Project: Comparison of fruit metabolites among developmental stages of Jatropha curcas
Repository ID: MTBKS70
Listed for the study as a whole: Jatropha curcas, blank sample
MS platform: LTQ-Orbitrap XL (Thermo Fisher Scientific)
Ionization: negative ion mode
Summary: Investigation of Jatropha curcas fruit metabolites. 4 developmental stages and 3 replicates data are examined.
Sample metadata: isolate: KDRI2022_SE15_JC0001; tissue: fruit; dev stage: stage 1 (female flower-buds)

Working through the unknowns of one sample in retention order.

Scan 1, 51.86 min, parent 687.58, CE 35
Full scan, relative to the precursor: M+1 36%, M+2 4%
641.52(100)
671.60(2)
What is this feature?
Likely inorganic or metal-containing ion. A better scan would help confirm this. Confidence 0.78.

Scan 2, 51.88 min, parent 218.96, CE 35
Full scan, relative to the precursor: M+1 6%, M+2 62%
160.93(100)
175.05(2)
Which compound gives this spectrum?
The ion is C8H5Cl2O3-. A better scan would help confirm this.

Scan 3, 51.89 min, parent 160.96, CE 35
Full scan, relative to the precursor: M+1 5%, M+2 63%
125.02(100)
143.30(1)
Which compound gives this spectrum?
Tentative composition C6H3Cl2O-. May be an in-source fragment.

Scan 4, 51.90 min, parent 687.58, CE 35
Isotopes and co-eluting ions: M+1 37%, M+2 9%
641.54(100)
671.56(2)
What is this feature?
Likely inorganic or metal-containing ion. A better scan would help confirm this. Confidence 0.78.

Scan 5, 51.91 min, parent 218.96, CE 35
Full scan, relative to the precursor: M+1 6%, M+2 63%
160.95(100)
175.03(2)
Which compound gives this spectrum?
Tentative composition C8H5Cl2O3-.

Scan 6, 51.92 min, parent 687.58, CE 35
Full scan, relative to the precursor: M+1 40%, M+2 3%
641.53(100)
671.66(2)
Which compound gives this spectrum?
Likely inorganic or metal-containing ion. A better scan would help confirm this. Confidence 0.78.

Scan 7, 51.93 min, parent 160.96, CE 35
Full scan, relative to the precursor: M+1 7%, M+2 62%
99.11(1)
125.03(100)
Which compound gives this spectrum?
Tentative composition C6H3Cl2O-. May be an in-source fragment.

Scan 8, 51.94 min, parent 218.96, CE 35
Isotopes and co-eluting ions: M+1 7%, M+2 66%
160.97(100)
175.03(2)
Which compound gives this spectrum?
Tentative composition C8H5Cl2O3-.

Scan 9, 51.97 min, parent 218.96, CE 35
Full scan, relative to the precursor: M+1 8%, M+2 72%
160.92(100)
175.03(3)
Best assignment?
Tentative composition C8H5Cl2O3-. A better scan would help confirm this.

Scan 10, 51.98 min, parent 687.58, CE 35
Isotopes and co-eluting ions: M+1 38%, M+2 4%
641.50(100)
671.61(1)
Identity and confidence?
Likely inorganic or metal-containing ion. A better scan would help confirm this. Confidence 0.78.

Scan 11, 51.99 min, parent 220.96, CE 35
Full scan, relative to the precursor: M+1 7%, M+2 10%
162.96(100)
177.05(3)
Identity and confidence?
The ion is C8H5Cl2O3-. What was isolated is the M+2 isotope of that ion.

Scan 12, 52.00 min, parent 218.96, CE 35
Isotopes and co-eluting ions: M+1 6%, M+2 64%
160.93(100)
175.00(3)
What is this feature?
Tentative composition C8H5Cl2O3-.

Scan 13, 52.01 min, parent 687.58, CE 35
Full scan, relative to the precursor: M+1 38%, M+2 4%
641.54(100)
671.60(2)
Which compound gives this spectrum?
Likely inorganic or metal-containing ion. A better scan would help confirm this. Confidence 0.78.

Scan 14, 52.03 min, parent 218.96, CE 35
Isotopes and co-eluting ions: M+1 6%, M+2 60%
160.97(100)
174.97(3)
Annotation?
Tentative composition C8H5Cl2O3-.

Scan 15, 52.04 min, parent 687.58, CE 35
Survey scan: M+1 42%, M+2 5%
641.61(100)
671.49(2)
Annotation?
Likely inorganic or metal-containing ion. A better scan would help confirm this. Confidence 0.78.
